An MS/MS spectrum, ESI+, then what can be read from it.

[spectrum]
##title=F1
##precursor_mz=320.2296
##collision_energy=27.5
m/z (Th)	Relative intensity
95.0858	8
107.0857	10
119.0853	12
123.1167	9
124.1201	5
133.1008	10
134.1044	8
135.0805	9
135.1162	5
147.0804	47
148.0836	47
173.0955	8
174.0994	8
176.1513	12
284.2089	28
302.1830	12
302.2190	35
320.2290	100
Precursor loses H2O to 302.2190, 2 H2O to 284.2089. Small ions: 135.1162 C10H15+, 123.1167 C9H15+, 119.0853 C9H11+, 107.0857 C8H11+, 95.0858 C7H11+.

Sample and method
Source given for the study: Oryza sativa
Acquired on: Q Exactive
Project: Reference metabolome of Oryza sativa, several tissues, redundant spectra removed
